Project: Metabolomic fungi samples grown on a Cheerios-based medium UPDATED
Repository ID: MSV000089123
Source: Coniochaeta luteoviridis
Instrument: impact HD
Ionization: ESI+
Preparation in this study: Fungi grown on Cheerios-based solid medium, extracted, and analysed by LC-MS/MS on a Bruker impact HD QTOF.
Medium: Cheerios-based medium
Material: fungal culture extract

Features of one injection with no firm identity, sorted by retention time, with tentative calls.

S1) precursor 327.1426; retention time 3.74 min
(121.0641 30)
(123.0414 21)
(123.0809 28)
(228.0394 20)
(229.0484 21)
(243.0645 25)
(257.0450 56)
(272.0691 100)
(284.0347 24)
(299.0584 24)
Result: Tentative composition C14H24NaO7+. The call may need more than this one scan.

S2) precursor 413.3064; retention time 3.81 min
(107.0844 17)
(123.0421 22)
(145.1032 17)
(147.1172 22) "C11H15+"
(157.0978 15)
(161.1357 22)
(209.0816 12)
(223.0947 12)
(253.1960 100) "C19H25+"
(254.2019 21)
Result: Tentative composition C27H41O3+. Possibly formed in the source. Estimated probability 0.87.

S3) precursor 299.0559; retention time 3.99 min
(95.0857 9)
(97.0660 9)
(109.0679 11)
(123.0804 11)
(133.1006 10)
(228.0443 14) "C13H8O4+•"
(243.0643 9)
(284.0314 77) "C15H8O6+•"
(285.0417 9) "C15H9O6+"
(299.0569 100) "precursor"
Result: Tentative composition C16H11O6+. Estimated probability 0.74.
Chance of each structure for C16H10O6 [M+H]+: 3'-Methoxycoumestrol, COc1cc2c(cc1O)oc1c3ccc(O)cc3oc(=O)c21, p=0.22 | Isotrifoliol, COc1cc(O)cc2oc(=O)c3c4ccc(O)cc4oc3c12, p=0.05 | 2,7-dihydroxy-3-methoxy-[1]benzofuro[2,3-b]chromen-11-one, COc1cc2oc3oc4c(O)cccc4c3c(=O)c2cc1O, p=0.03 | something else, p=0.70

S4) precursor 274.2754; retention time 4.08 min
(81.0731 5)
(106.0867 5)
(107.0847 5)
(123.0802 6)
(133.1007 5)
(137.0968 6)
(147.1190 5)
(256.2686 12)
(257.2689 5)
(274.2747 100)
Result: Composition C16H36NO2+; not identified further. A better scan would help confirm this.

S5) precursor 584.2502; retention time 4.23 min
(106.0291 6) "C6H4NO+"
(123.0427 8)
(148.0400 22) "C8H6NO2+"
(202.0516 18) "C11H8NO3+"
(209.0795 6)
(265.1227 15) "C18H17O2+"
(283.1344 7) "C18H19O3+"
(318.1122 8) "C20H16NO3+"
(386.1743 7)
(584.2490 100) "precursor"
Result: [M+H]+ of C31H37NO10, probably Pyripyropene A, CC(=O)OCC1(C)C(OC(C)=O)CCC2(C)C1CC(OC(C)=O)C1(C)Oc3cc(-c4cccnc4)oc(=O)c3C(O)C21. Likely class: Steroids and steroid derivatives. Estimated probability 0.80.
Chance of each structure for C31H37NO10 [M+H]+: Pyripyropene A, CC(=O)OCC1(C)C(OC(C)=O)CCC2(C)C1CC(OC(C)=O)C1(C)Oc3cc(-c4cccnc4)oc(=O)c3C(O)C21, p=0.80 | CC(=O)OCC1(C)C(OC(C)=O)CCC2(C)C1CC(OC(C)=O)C1(C)Oc3cc(-c4ccncc4)oc(=O)c3C(O)C21, p=0.08 | CC(=O)OCC1(C)C(OC(C)=O)CCC2(C)C1CC(OC(C)=O)C1(C)Oc3cc(-c4ccccn4)oc(=O)c3C(O)C21, p=0.04 | something else, p=0.08

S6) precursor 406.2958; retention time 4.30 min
(86.0976 100) "C5H12N+"
(123.0812 10) "C8H11O+"
(132.1030 75) "C6H14NO2+"
(133.0659 8) "C9H9O+"
(133.1048 9)
(181.0820 14)
(193.0916 14)
(209.0775 9)
(277.1438 10) "C16H21O4+"
(293.1313 9)
Result: Tentative composition C24H40NO4+. Estimated probability 0.88.

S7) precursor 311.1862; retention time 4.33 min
(95.0859 13) "C7H11+"
(111.0456 11) "C6H7O2+"
(123.0817 16) "C8H11O+"
(153.0545 31) "C8H9O3+"
(163.1124 10) "C11H15O+"
(181.1223 12) "C11H17O2+"
(191.1065 17) "C12H15O2+"
(209.1187 100) "C12H17O3+"
(210.1230 12)
(237.1129 26)
Result: Likely formula C17H26O5 ([M+H]+, ion C17H27O5+). Estimated probability 0.84.

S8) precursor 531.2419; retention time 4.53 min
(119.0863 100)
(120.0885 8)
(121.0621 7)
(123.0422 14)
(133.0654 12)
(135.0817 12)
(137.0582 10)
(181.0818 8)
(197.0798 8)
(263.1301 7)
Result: Low-mass fragments fit 135.0817 C9H11O+, 119.0863 C9H11+.

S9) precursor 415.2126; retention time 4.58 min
(97.0640 6) "C6H9O+"
(107.0863 15) "C8H11+"
(119.0861 100) "C9H11+"
(120.0893 8)
(123.0418 9)
(123.0805 11) "C8H11O+"
(135.0832 14)
(139.0743 6)
(209.0802 10)
(413.2886 6)
Result: Tentative composition C24H31O6+. A better scan would help confirm this. Estimated probability 0.86.

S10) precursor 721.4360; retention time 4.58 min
(109.1013 64) "C8H13+"
(123.1171 12) "C9H15+"
(127.1123 100) "C8H15O+"
(133.1023 48) "C10H13+"
(137.0597 11)
(151.1124 79) "C10H15O+"
(152.1144 10)
(169.1232 55) "C10H17O2+"
(187.1343 40) "C10H19O3+"
(197.0791 10)
Result: Likely formula C36H64O14 ([M+H]+, ion C36H65O14+). Likely class: Fatty Acyls. Estimated probability 0.79.

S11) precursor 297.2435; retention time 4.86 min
(67.0546 21) "C5H7+"
(81.0710 71) "C6H9+"
(93.0708 22) "C7H9+"
(95.0867 100) "C7H11+"
(107.0860 15) "C8H11+"
(109.1021 48) "C8H13+"
(121.1016 19) "C9H13+"
(135.1169 19) "C10H15+"
(147.1172 20) "C11H15+"
(149.1321 16) "C11H17+"
Result: A weak lead: FA 18:2;O, C18H32O3, [M+H]+. Estimated probability 0.54.

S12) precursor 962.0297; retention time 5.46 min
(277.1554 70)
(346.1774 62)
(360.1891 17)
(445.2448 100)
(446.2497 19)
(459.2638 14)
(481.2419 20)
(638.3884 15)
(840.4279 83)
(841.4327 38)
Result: Unassigned.

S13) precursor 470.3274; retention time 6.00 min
(120.0815 73) "C8H10N+"
(121.1019 23) "C9H13+"
(150.0928 31) "C9H12NO+"
(163.1121 40) "C11H15O+"
(166.0877 29) "C9H12NO2+"
(190.1230 47) "C12H16NO+"
(192.1382 37) "C12H18NO+"
(218.1171 31) "C13H16NO2+"
(236.1282 28) "C13H18NO3+"
(264.1247 100) "C14H18NO4+"
Result: Likely formula C29H43NO4 ([M+H]+, ion C29H44NO4+). Estimated probability 0.79.
Chance of each structure for C29H43NO4 [M+H]+: CCC(C)C1OC(=O)C(Cc2ccccc2)NC(=O)C(C)CC(C)=CC(C)C(O)C(C)=CC1C, p=0.15 | something else, p=0.85

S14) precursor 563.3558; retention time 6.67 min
(123.0423 39)
(179.0699 34)
(181.0835 25) "C8H14NaO3+"
(197.0802 43)
(209.0787 22)
(407.2411 22) "C21H36NaO6+"
(503.3394 26)
(560.3938 79)
(561.3959 100)
(563.3569 96) "precursor"
Result: Tentative composition C30H52NaO8+. A better scan would help confirm this. Estimated probability 0.69.

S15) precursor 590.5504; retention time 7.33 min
(123.0418 2)
(308.2957 100) "C20H38NO+"
(309.2992 22)
(310.2993 3)
(326.3066 28) "C20H40NO2+"
(327.3100 7)
(587.5083 2)
Result: [M+H]+ of C38H71NO3; a weak lead is 2-[(9Z)-octadecenoylamino]ethyl (9Z)-octadecenoate, CCCCCCCCC=CCCCCCCCC(=O)NCCOC(=O)CCCCCCCC=CCCCCCCCC or something close to it. Likely class: Fatty Acyls. Estimated probability 0.61.
Chance of each structure for C38H71NO3 [M+H]+: 2-[(9Z)-octadecenoylamino]ethyl (9Z)-octadecenoate, CCCCCCCCC=CCCCCCCCC(=O)NCCOC(=O)CCCCCCCC=CCCCCCCCC, p=0.61 | something else, p=0.39

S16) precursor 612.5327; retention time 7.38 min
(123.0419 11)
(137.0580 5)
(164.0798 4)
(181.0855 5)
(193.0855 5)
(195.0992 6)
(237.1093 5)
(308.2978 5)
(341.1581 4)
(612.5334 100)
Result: Composition C38H71NNaO3+; not identified further. Another ion of the same compound would help confirm this.
